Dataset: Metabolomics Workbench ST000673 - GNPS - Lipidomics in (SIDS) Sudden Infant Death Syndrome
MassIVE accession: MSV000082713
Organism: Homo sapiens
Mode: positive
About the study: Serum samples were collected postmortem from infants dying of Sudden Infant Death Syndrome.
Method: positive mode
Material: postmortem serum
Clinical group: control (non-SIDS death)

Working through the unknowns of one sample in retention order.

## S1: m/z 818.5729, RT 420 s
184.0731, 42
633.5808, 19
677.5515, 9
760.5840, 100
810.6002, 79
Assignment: Best ion formula, uncertain: C47H81NO8P+.

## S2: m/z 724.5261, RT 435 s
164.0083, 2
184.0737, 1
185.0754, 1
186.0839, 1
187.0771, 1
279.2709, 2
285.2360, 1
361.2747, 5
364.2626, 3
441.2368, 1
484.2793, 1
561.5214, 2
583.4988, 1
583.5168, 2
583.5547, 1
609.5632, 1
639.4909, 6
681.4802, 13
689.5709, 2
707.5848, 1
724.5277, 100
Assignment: Tentatively the lipid PE O-34:2 (C39H76NO7P, [M+Na]+).
Annotated peaks: 164.0083: C2H8NNaO4P+ | 361.2747: C23H37O3+ | 441.2368: C21H39NaO6P+ | 484.2793: C23H44NNaO6P+ | 681.4802: C37H71NaO7P+ (loss of C2H5N) | 724.5277: C39H76NNaO7P+ precursor

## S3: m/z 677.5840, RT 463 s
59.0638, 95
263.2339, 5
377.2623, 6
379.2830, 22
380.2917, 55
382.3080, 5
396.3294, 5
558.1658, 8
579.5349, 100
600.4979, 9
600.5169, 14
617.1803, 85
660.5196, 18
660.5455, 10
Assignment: Best ion formula, uncertain: C41H77N2O5+. Another ion of the same compound would help confirm this.

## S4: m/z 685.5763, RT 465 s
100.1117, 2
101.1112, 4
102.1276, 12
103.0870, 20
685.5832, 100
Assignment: Small ions: 103.0870 C4H11N2O+, 102.1276 C6H16N+, 100.1117 C6H14N+. No formula scored well. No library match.

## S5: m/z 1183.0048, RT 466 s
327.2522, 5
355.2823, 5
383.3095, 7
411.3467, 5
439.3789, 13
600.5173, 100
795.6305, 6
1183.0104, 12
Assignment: The ion is C70H136NO12+. Another ion of the same compound would help confirm this. Much of the strong signal is not assigned to this ion.

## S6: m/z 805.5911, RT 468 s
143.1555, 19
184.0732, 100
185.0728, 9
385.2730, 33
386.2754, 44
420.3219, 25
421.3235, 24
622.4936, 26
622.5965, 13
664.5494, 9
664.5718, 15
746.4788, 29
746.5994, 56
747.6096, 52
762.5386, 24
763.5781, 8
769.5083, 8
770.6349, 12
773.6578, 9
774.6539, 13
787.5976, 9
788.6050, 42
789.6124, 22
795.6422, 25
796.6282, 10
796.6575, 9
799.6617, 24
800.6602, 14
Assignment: Best ion formula, uncertain: C47H83NO7P+. The selected precursor is its M+1 isotope peak.

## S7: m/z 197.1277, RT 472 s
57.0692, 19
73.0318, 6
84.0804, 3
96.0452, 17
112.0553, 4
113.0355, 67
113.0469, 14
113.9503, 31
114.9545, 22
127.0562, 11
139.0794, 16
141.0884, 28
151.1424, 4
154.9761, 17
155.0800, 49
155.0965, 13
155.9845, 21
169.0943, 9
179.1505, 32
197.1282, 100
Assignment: Best ion formula, uncertain: C10H17N2O2+. The call may need more than this one scan.

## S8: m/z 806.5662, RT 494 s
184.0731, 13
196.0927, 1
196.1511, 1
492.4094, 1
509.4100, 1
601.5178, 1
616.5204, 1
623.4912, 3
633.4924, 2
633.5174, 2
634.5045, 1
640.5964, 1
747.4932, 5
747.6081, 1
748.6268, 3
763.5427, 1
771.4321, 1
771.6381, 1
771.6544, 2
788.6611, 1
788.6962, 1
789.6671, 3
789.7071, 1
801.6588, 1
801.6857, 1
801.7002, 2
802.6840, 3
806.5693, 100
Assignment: Likely formula C46H80NO8P ([M+H]+, ion C46H81NO8P+).
Annotated peaks: 184.0731: C5H15NO4P+ | 509.4100: C31H58O3P+ | 601.5178: C39H69O4+ | 747.4932: C43H72O8P+ (loss of C3H9N) | 806.5693: C46H81NO8P+ precursor

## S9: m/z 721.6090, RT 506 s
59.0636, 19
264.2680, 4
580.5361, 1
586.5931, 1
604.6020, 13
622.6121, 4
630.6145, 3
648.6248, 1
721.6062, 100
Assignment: Best ion formula, uncertain: C43H81N2O6+. Another ion of the same compound would help confirm this.

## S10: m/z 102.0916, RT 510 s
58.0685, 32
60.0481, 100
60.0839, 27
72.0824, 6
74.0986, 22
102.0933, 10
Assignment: Best ion formula, uncertain: C5H12NO+.

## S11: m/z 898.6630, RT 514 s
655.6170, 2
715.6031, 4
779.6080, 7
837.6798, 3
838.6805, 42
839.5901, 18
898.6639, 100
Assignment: Likely formula C52H94NO7P ([M+Na]+, ion C52H94NNaO7P+).
Annotated peaks: 839.5901: C49H85NaO7P+ (loss of C3H9N) | 898.6639: C52H94NNaO7P+ precursor

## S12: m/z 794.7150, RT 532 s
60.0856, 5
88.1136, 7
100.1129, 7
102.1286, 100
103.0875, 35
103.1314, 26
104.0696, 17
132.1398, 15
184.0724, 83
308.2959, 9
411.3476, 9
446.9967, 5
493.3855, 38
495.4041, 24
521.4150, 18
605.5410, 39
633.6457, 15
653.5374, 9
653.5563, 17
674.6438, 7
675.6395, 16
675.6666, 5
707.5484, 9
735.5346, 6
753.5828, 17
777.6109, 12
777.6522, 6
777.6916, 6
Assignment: Small ions: 102.1286 C6H16N+, 100.1129 C6H14N+. No formula scored well. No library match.

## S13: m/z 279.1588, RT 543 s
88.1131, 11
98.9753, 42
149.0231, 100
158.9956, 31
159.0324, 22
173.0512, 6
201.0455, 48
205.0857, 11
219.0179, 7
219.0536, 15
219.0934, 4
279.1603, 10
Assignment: Probably not a sample metabolite as such: calcium adduct ion, CaC10H27N2O4+.

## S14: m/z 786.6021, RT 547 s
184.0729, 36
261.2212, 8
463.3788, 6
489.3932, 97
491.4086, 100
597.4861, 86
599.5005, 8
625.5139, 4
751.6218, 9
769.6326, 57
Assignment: Best ion formula, uncertain: C44H85NO8P+.
Annotated peaks: 184.0729: C5H15NO4P+ | 261.2212: C18H29O+ | 463.3788: C29H51O4+ | 489.3932: C31H53O4+ | 491.4086: C31H55O4+ | 597.4861: C32H70O7P+ (loss of C12H15NO)

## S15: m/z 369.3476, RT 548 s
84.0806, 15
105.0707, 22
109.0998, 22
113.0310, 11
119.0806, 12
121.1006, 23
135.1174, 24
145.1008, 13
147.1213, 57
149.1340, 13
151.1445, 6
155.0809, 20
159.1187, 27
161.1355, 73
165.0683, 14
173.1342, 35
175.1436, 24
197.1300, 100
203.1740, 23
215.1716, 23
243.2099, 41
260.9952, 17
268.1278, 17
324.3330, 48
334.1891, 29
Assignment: Small ions: 145.1008 C11H13+, 135.1174 C10H15+, 121.1006 C9H13+, 105.0707 C8H9+, 84.0806 C5H10N+. No formula scored well. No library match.
